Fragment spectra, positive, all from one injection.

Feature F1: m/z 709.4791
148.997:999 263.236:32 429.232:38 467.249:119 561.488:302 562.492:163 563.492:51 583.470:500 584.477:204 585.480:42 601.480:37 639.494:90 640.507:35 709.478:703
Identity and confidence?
Ion C38H71NaO8P+, likely [M+Na]+ of C38H71O8P; structure open. Likely class: Glycerophospholipids. This scan alone may not settle the call. Observed at 11.5 min.
Candidates for C38H71O8P [M+Na]+, with the chance of each: CCCCCC=CCC=CCCCCCCCC(=O)OC(COC(=O)CCCCCCCCCCCCCC)COP(=O)(O)OCC 15%; CCCCC=CCC=CCCCCCCCC(=O)OC(COC(=O)CCCCCCCCCCCCCCC)COP(=O)(O)OCC 12%; CCCC=CCC=CCCCCCCCC(=O)OC(COC(=O)CCCCCCCCCCCCCCCC)COP(=O)(O)OCC 5%; CCCCC=CCCCCCCCC(=O)OCC(COP(=O)(O)OCC)OC(=O)CCCCCCCC=CCCCCCCCCC 4%; CCCC=CCCCCCCCC(=O)OCC(COP(=O)(O)OCC)OC(=O)CCCCCCCCCC=CCCCCCCCC 3%; none of these 61%
Peaks: 148.997 C2H7NaO4P+; 467.249 C23H41NaO6P+; 584.477 C36H65NaO4+•; 709.478 C38H71NaO8P+ precursor

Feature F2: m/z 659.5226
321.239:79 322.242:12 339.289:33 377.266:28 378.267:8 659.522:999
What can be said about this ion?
Ion C39H72NaO6+, likely [M+Na]+ of C39H72O6; structure open. Likely class: Glycerolipids. Observed at 11.5 min.
Candidates for C39H72O6 [M+Na]+, with the chance of each: CCCCCCC(O)CC=CCCCCCCCC(=O)OCCCOC(=O)CCCCCCCC=CCC(O)CCCCCC 11%; CCCCCCC(O)CC=CCCCCCCCC(=O)OCC(C)OC(=O)CCCCCCCC=CCC(O)CCCCCC 6%; none of these 83%
Peaks: 321.239 C18H34NaO3+; 339.289 C21H39O3+; 659.522 C39H72NaO6+ precursor

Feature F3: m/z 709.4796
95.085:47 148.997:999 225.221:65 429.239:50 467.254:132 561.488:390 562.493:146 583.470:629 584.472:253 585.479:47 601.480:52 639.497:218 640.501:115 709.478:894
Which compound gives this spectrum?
Ion C38H71NaO8P+, likely [M+Na]+ of C38H71O8P; structure open. Likely class: Glycerophospholipids. This scan alone may not settle the call. Observed at 11.5 min.
Candidates for C38H71O8P [M+Na]+, with the chance of each: CCCCCC=CCC=CCCCCCCCC(=O)OC(COC(=O)CCCCCCCCCCCCCC)COP(=O)(O)OCC 14%; CCCCC=CCC=CCCCCCCCC(=O)OC(COC(=O)CCCCCCCCCCCCCCC)COP(=O)(O)OCC 10%; CCCC=CCC=CCCCCCCCC(=O)OC(COC(=O)CCCCCCCCCCCCCCCC)COP(=O)(O)OCC 5%; CCCCC=CCCCCCCCC(=O)OCC(COP(=O)(O)OCC)OC(=O)CCCCCCCC=CCCCCCCCCC 4%; none of these 67%
Peaks: 95.085 C7H11+; 148.997 C2H7NaO4P+; 225.221 C15H29O+; 429.239 C22H38O6P+; 561.488 C36H65O4+ (C2H6NaO4P lost); 709.478 C38H71NaO8P+ precursor

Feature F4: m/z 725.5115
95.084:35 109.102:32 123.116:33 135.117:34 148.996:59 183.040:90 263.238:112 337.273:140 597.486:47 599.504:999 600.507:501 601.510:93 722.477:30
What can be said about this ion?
Ion formula C41H74O8P+; adduct and structure open. Observed at 11.6 min.

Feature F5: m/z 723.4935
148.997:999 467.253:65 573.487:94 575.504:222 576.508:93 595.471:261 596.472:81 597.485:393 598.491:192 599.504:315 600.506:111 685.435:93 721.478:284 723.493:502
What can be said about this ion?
Ion C39H73NaO8P+, likely [M+Na]+ of C39H73O8P; structure open. This scan alone may not settle the call. Observed at 11.7 min.
Candidates for C39H73O8P [M+Na]+, with the chance of each: 1-palmitoyl-2-linoleoyl-glycero-3-phosphoethanol, CCCCCC=CCC=CCCCCCCCC(=O)OC(COC(=O)CCCCCCCCCCCCCCC)COP(=O)(O)OCC 14%; CCCCCC=CCC=CCCCCCCCC(=O)OCC(COP(=O)(O)OCC)OC(=O)CCCCCCCCCCCCCCC 7%; CCCCCC=CCC=CCCCCCCCC(=O)OC(COC(=O)C(C)CCCCCCCCCCCCC)COP(=O)(O)OCC 7%; CCCCCCC=CCC=CCCCCCCCCCC(=O)OC(COC(=O)CCCCCCCCCCCC)COP(=O)(O)OCC 3%; CCCCC=CCCCCCCCC(=O)OCC(COP(=O)(O)OCC)OC(=O)CCCCCCCCCC=CCCCCCCCC 3%; none of these 66%
Peaks: 148.997 C2H7NaO4P+; 467.253 C23H41NaO6P+; 573.487 C37H65O4+ (C2H8NaO4P lost); 723.493 C39H73NaO8P+ precursor

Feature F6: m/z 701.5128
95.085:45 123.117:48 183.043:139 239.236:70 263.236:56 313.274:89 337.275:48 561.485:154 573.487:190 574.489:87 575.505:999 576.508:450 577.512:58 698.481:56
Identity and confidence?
Ion formula C39H74O8P+; adduct and structure open. Observed at 11.7 min.

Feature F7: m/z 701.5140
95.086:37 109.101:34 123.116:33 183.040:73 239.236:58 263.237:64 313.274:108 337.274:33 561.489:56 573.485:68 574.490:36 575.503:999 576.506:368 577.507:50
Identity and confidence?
Tentatively 1-palmitoyl-2-linoleoyl-glycero-3-phosphoethanol, CCCCCC=CCC=CCCCCCCCC(=O)OC(COC(=O)CCCCCCCCCCCCCCC)COP(=O)(O)OCC or a related isomer (C39H73O8P, [M+H]+). Likely class: Glycerophospholipids. Observed at 11.8 min.
Candidates for C39H73O8P [M+H]+, with the chance of each: 1-palmitoyl-2-linoleoyl-glycero-3-phosphoethanol, CCCCCC=CCC=CCCCCCCCC(=O)OC(COC(=O)CCCCCCCCCCCCCCC)COP(=O)(O)OCC 55%; CCCCCC=CCC=CCCCCCCCC(=O)OCC(COP(=O)(O)OCC)OC(=O)CCCCCCCCCCCCCCC 13%; CCCCCC=CCC=CCCCCCCCC(=O)OC(COC(=O)C(C)CCCCCCCCCCCCC)COP(=O)(O)OCC 3%; none of these 29%
Peaks: 183.040 C5H12O5P+; 239.236 C16H31O+; 263.237 C18H31O+; 573.485 C37H65O4+ (C2H9O4P lost); 575.503 C37H67O4+ (C2H7O4P lost)

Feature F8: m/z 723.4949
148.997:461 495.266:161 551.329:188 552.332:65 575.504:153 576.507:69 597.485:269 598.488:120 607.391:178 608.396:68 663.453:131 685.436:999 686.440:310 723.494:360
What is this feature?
Ion formula probably C39H73NaO8P+. Some main peaks are unassigned, so the spectrum may be mixed. Observed at 11.8 min.

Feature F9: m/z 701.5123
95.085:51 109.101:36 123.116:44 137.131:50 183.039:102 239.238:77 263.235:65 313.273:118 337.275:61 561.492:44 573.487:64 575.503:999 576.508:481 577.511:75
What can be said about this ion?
Tentatively 1-palmitoyl-2-linoleoyl-glycero-3-phosphoethanol, CCCCCC=CCC=CCCCCCCCC(=O)OC(COC(=O)CCCCCCCCCCCCCCC)COP(=O)(O)OCC or a related isomer (C39H73O8P, [M+H]+). Observed at 11.8 min.
Candidates for C39H73O8P [M+H]+, with the chance of each: 1-palmitoyl-2-linoleoyl-glycero-3-phosphoethanol, CCCCCC=CCC=CCCCCCCCC(=O)OC(COC(=O)CCCCCCCCCCCCCCC)COP(=O)(O)OCC 56%; CCCCCC=CCC=CCCCCCCCC(=O)OCC(COP(=O)(O)OCC)OC(=O)CCCCCCCCCCCCCCC 13%; CCCCCC=CCC=CCCCCCCCC(=O)OC(COC(=O)C(C)CCCCCCCCCCCCC)COP(=O)(O)OCC 3%; none of these 28%
Peaks: 95.085 C7H11+; 123.116 C9H15+; 137.131 C10H17+; 263.235 C18H31O+; 313.273 C19H37O3+; 573.487 C37H65O4+ (C2H9O4P lost); 575.503 C37H67O4+ (C2H7O4P lost)

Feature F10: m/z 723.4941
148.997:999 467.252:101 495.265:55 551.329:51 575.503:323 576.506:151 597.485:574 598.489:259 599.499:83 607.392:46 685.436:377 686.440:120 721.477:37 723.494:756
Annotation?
Tentatively 1-palmitoyl-2-linoleoyl-glycero-3-phosphoethanol, CCCCCC=CCC=CCCCCCCCC(=O)OC(COC(=O)CCCCCCCCCCCCCCC)COP(=O)(O)OCC or a related isomer (C39H73O8P, [M+Na]+). Likely class: Glycerophospholipids. Observed at 11.8 min.
Candidates for C39H73O8P [M+Na]+, with the chance of each: 1-palmitoyl-2-linoleoyl-glycero-3-phosphoethanol, CCCCCC=CCC=CCCCCCCCC(=O)OC(COC(=O)CCCCCCCCCCCCCCC)COP(=O)(O)OCC 53%; CCCCCC=CCC=CCCCCCCCC(=O)OCC(COP(=O)(O)OCC)OC(=O)CCCCCCCCCCCCCCC 6%; none of these 41%
Peaks: 148.997 C2H7NaO4P+; 467.252 C23H41NaO6P+; 575.503 C37H67O4+ (C2H6NaO4P lost); 599.499 C37H68NaO4+ (C2H5O4P lost); 723.494 C39H73NaO8P+ precursor

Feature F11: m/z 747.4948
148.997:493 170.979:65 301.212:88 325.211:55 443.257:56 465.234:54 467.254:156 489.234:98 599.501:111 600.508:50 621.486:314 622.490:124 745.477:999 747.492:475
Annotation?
Ion formula C41H73NaO8P+; adduct and structure open. Observed at 11.8 min.

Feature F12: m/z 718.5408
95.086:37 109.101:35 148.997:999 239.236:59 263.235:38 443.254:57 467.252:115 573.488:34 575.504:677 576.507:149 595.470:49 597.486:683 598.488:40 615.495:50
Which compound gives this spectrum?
Ion formula C39H77NO8P+; adduct and structure open. Likely class: Glycerophospholipids. Observed at 11.9 min.
Peaks: 239.236 C16H31O+; 575.504 C37H67O4+ (C2H10NO4P lost); 615.495 C39H67O5+ (H10NO3P lost)

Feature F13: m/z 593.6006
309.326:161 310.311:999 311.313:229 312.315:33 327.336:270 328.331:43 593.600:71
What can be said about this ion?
Likely CCCCCCCCCCCCCCCCCC(=O)NCCNC(=O)CCCCCCCCCCCCCCCCC or a close isomer (C38H76N2O2, [M+H]+). Likely class: Fatty Acyls. Observed at 11.9 min.
Candidates for C38H76N2O2 [M+H]+, with the chance of each: CCCCCCCCCCCCCCCCCC(=O)NCCNC(=O)CCCCCCCCCCCCCCCCC 75%; none of these 25%
Peaks: 309.326 C20H41N2+; 310.311 C20H40NO+; 327.336 C20H43N2O+; 593.600 C38H77N2O2+ precursor

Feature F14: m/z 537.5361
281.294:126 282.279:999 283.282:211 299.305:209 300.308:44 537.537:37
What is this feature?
Tentatively N-[2-(hexadecanoylamino)ethyl]hexadecanamide, CCCCCCCCCCCCCCCC(=O)NCCNC(=O)CCCCCCCCCCCCCCC or a related isomer (C34H68N2O2, [M+H]+). Likely class: Fatty Acyls. Observed at 12.0 min.
Candidates for C34H68N2O2 [M+H]+, with the chance of each: N-[2-(hexadecanoylamino)ethyl]hexadecanamide, CCCCCCCCCCCCCCCC(=O)NCCNC(=O)CCCCCCCCCCCCCCC 68%; none of these 32%
Peaks: 281.294 C18H37N2+; 282.279 C18H36NO+; 299.305 C18H39N2O+; 537.537 C34H69N2O2+ precursor

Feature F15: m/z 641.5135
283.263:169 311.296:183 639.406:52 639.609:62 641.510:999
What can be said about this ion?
Ion formula probably C41H69O5+. This scan alone may not settle the call. Observed at 12.0 min.

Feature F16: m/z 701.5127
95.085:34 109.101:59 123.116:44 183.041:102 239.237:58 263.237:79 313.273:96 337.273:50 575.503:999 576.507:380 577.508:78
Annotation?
Tentatively 1-palmitoyl-2-linoleoyl-glycero-3-phosphoethanol, CCCCCC=CCC=CCCCCCCCC(=O)OC(COC(=O)CCCCCCCCCCCCCCC)COP(=O)(O)OCC or a related isomer (C39H73O8P, [M+H]+). Likely class: Glycerophospholipids. Observed at 12.1 min.
Candidates for C39H73O8P [M+H]+, with the chance of each: 1-palmitoyl-2-linoleoyl-glycero-3-phosphoethanol, CCCCCC=CCC=CCCCCCCCC(=O)OC(COC(=O)CCCCCCCCCCCCCCC)COP(=O)(O)OCC 56%; CCCCCC=CCC=CCCCCCCCC(=O)OCC(COP(=O)(O)OCC)OC(=O)CCCCCCCCCCCCCCC 13%; CCCCCC=CCC=CCCCCCCCC(=O)OC(COC(=O)C(C)CCCCCCCCCCCCC)COP(=O)(O)OCC 3%; none of these 28%
Peaks: 109.101 C8H13+; 123.116 C9H15+; 183.041 C5H12O5P+; 239.237 C16H31O+; 263.237 C18H31O+; 313.273 C19H37O3+; 337.273 C21H37O3+; 575.503 C37H67O4+ (C2H7O4P lost)

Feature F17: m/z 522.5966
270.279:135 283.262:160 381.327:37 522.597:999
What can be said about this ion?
Ion formula probably C36H76N+. This scan alone may not settle the call. Observed at 12.2 min.

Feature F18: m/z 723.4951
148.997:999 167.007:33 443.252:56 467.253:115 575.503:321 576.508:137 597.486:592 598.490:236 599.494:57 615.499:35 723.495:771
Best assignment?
Tentatively CCCCCC=CCC=CCCCCCCCC(=O)OCC(COP(=O)(O)OCC)OC(=O)CCCCCCCCCCCCCCC or a related isomer (C39H73O8P, [M+Na]+). Likely class: Glycerophospholipids. Observed at 12.3 min.
Candidates for C39H73O8P [M+Na]+, with the chance of each: 1-palmitoyl-2-linoleoyl-glycero-3-phosphoethanol, CCCCCC=CCC=CCCCCCCCC(=O)OC(COC(=O)CCCCCCCCCCCCCCC)COP(=O)(O)OCC 30%; CCCCCC=CCC=CCCCCCCCC(=O)OCC(COP(=O)(O)OCC)OC(=O)CCCCCCCCCCCCCCC 20%; CCCCCC=CCC=CCCCCCCCC(=O)OC(COC(=O)C(C)CCCCCCCCCCCCC)COP(=O)(O)OCC 4%; none of these 46%
Peaks: 148.997 C2H7NaO4P+; 467.253 C23H41NaO6P+; 575.503 C37H67O4+ (C2H6NaO4P lost); 723.495 C39H73NaO8P+ precursor

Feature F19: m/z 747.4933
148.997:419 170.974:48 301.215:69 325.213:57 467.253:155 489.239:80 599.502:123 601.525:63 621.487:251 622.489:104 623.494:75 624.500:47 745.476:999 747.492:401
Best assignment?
Ion formula C41H73NaO8P+; adduct and structure open. Observed at 12.4 min.

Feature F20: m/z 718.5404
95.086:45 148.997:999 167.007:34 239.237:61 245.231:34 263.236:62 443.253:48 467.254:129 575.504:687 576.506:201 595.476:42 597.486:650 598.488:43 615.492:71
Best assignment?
Ion formula C39H77NO8P+; adduct and structure open. Likely class: Glycerophospholipids. Observed at 12.6 min.
Peaks: 95.086 C7H11+; 239.237 C16H31O+; 263.236 C18H31O+; 575.504 C37H67O4+ (C2H10NO4P lost)

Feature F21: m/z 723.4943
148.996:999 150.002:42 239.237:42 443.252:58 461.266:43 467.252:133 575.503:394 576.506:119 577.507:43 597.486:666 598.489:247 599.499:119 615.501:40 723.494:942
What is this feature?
Tentatively CCCCCC=CCC=CCCCCCCCC(=O)OCC(COP(=O)(O)OCC)OC(=O)CCCCCCCCCCCCCCC or a related isomer (C39H73O8P, [M+Na]+). Likely class: Glycerophospholipids. Observed at 12.8 min.
Candidates for C39H73O8P [M+Na]+, with the chance of each: 1-palmitoyl-2-linoleoyl-glycero-3-phosphoethanol, CCCCCC=CCC=CCCCCCCCC(=O)OC(COC(=O)CCCCCCCCCCCCCCC)COP(=O)(O)OCC 30%; CCCCCC=CCC=CCCCCCCCC(=O)OCC(COP(=O)(O)OCC)OC(=O)CCCCCCCCCCCCCCC 20%; CCCCCC=CCC=CCCCCCCCC(=O)OC(COC(=O)C(C)CCCCCCCCCCCCC)COP(=O)(O)OCC 4%; none of these 46%
Peaks: 148.996 C2H7NaO4P+; 239.237 C16H31O+; 461.266 C23H42O7P+; 467.252 C23H41NaO6P+; 575.503 C37H67O4+ (C2H6NaO4P lost); 599.499 C37H68NaO4+ (C2H5O4P lost); 723.494 C39H73NaO8P+ precursor

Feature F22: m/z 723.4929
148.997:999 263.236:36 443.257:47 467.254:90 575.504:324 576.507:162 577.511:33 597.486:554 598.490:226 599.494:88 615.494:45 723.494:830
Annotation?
Tentatively CCCCCC=CCC=CCCCCCCCC(=O)OCC(COP(=O)(O)OCC)OC(=O)CCCCCCCCCCCCCCC or a related isomer (C39H73O8P, [M+Na]+). Likely class: Glycerophospholipids. Observed at 12.8 min.
Candidates for C39H73O8P [M+Na]+, with the chance of each: 1-palmitoyl-2-linoleoyl-glycero-3-phosphoethanol, CCCCCC=CCC=CCCCCCCCC(=O)OC(COC(=O)CCCCCCCCCCCCCCC)COP(=O)(O)OCC 30%; CCCCCC=CCC=CCCCCCCCC(=O)OCC(COP(=O)(O)OCC)OC(=O)CCCCCCCCCCCCCCC 20%; CCCCCC=CCC=CCCCCCCCC(=O)OC(COC(=O)C(C)CCCCCCCCCCCCC)COP(=O)(O)OCC 4%; none of these 46%
Peaks: 148.997 C2H7NaO4P+; 575.504 C37H67O4+ (C2H6NaO4P lost); 723.494 C39H73NaO8P+ precursor

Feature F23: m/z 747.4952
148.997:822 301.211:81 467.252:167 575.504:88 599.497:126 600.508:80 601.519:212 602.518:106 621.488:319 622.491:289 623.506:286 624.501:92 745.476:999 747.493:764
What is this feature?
Ion formula C41H73NaO8P+; adduct and structure open. Likely class: Glycerophospholipids. Observed at 12.9 min.
Peaks: 148.997 C2H7NaO4P+; 599.497 C37H68NaO4+ (C4H5O4P lost); 601.519 C39H69O4+ (C2H4NaO4P lost); 747.493 C41H73NaO8P+ precursor

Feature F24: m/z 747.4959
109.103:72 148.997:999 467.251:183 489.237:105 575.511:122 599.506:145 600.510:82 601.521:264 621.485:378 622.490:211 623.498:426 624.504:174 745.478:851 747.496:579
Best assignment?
No confident formula. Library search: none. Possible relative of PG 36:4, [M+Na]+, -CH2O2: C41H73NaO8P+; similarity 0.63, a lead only. Observed at 12.9 min.

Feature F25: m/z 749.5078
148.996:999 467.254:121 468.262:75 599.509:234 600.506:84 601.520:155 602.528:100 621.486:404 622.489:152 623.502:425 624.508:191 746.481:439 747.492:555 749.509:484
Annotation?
Tentatively CCCCCC=CCC=CCCCCCCCC(=O)OC(COC(=O)CCCCCCCC=CCCCCCCCC)COP(=O)(O)OCC or a related isomer (C41H75O8P, [M+Na]+). Observed at 13.0 min.

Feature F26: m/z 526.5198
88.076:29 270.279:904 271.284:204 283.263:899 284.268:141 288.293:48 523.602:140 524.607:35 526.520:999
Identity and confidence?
Ion formula probably C33H68NO3+. This spectrum alone may not be enough to confirm it. Observed at 13.0 min.
Peaks: 270.279 C17H36NO+; 283.263 C18H35O2+; 526.520 C33H68NO3+ precursor

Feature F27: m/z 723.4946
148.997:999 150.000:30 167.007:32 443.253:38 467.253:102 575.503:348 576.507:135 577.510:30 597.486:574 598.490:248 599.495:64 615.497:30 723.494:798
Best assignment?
Tentatively CCCCCC=CCC=CCCCCCCCC(=O)OCC(COP(=O)(O)OCC)OC(=O)CCCCCCCCCCCCCCC or a related isomer (C39H73O8P, [M+Na]+). Likely class: Glycerophospholipids. Observed at 13.0 min.
Candidates for C39H73O8P [M+Na]+, with the chance of each: 1-palmitoyl-2-linoleoyl-glycero-3-phosphoethanol, CCCCCC=CCC=CCCCCCCCC(=O)OC(COC(=O)CCCCCCCCCCCCCCC)COP(=O)(O)OCC 30%; CCCCCC=CCC=CCCCCCCCC(=O)OCC(COP(=O)(O)OCC)OC(=O)CCCCCCCCCCCCCCC 20%; CCCCCC=CCC=CCCCCCCCC(=O)OC(COC(=O)C(C)CCCCCCCCCCCCC)COP(=O)(O)OCC 4%; none of these 46%
Peaks: 148.997 C2H7NaO4P+; 467.253 C23H41NaO6P+; 575.503 C37H67O4+ (C2H6NaO4P lost); 723.494 C39H73NaO8P+ precursor

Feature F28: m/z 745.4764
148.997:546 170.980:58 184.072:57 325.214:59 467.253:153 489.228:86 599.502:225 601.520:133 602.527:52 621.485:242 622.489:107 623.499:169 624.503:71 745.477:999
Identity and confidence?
Ion C41H71NaO8P+, likely [M+Na]+ of C41H71O8P; structure open. Likely class: Glycerophospholipids. This scan alone may not settle the call. Observed at 13.0 min.
Candidates for C41H71O8P [M+Na]+, with the chance of each: CCC=CCC=CCC=CCCCCCCCC(=O)OC(COC(=O)CCCCCCCC=CCC=CCCCCC)COP(=O)(O)OCC 30%; none of these 70%
Peaks: 148.997 C2H7NaO4P+; 184.072 C9H12O4+•; 599.502 C39H67O4+ (C2H4NaO4P lost); 621.485 C39H66NaO4+ (C2H5O4P lost); 623.499 C39H68NaO4+ (C2H3O4P lost); 745.477 C41H71NaO8P+ precursor

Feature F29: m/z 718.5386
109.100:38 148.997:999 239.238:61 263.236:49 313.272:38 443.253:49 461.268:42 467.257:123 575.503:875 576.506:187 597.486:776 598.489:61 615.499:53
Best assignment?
Ion formula C39H77NO8P+; adduct and structure open. Likely class: Glycerophospholipids. Observed at 13.1 min.
Peaks: 263.236 C18H31O+; 575.503 C37H67O4+ (C2H10NO4P lost)

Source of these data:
Source given for the study: food metagenome
MS platform: maXis
Preparation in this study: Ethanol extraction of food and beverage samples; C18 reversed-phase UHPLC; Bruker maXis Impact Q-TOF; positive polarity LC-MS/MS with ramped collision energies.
Run details: method: C18 RP-UHPLC, Bruker maXis Impact Q-TOF, positive mode LC-MS/MS; material: food and beverage; extract: ethanol
Title: Global Foodomics dataset 3500
MassIVE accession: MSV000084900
